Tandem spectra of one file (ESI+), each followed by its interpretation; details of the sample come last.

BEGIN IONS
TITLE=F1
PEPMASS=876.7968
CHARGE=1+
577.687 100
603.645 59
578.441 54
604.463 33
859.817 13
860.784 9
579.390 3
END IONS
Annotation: Best ion formula, uncertain: C55H106NO6+. A better scan would help confirm this. Retention time: 1672 s.

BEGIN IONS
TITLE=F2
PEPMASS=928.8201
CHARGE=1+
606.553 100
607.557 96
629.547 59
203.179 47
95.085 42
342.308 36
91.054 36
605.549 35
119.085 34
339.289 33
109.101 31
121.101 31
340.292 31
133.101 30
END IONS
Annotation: Best ion formula, uncertain: C59H108NO6+. What was isolated is the M+2 isotope of that ion. Confidence 0.85. Retention time: 1675 s.

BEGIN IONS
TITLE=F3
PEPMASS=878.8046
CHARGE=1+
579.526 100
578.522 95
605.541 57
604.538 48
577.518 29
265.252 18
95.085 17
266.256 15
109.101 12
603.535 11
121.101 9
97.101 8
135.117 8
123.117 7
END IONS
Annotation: Best ion formula, uncertain: C55H106NO6+. What was isolated is the M+2 isotope of that ion. Retention time: 1674 s.

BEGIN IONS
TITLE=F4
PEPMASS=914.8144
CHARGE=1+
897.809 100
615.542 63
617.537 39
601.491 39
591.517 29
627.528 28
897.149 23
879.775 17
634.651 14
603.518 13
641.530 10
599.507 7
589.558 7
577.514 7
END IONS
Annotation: Composition C58H108NO6+; not identified further. Retention time: 1673 s.

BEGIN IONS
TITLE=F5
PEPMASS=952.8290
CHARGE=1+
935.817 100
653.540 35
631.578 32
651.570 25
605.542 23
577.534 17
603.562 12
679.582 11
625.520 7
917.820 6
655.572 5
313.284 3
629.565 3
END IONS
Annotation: Composition C61H110NO6+; not identified further. A better scan would help confirm this. Retention time: 1672 s.

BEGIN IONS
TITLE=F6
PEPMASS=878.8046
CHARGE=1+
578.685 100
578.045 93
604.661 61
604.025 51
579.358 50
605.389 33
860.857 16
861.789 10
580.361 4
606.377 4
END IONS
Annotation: Best ion formula, uncertain: C55H106NO6+. What was isolated is the M+2 isotope of that ion. Retention time: 1675 s.

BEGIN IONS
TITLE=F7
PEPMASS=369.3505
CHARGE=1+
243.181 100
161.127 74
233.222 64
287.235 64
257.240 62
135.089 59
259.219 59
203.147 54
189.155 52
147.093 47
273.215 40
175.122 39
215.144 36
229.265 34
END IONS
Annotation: Composition C27H45+; not identified further. A better scan would help confirm this. Some main peaks are unassigned, so the spectrum may be mixed. Retention time: 1670 s.

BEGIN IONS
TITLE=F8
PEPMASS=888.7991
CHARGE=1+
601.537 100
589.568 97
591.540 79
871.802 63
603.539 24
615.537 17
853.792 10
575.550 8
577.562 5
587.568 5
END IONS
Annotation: Composition C56H106NO6+; not identified further. A better scan would help confirm this. Retention time: 1670 s.

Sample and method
Source: Homo sapiens
This injection: material: plasma; method: LC-MS positive mode, Orbitrap Velos, CSH column; extract: modified Folch chloroform/methanol
Title: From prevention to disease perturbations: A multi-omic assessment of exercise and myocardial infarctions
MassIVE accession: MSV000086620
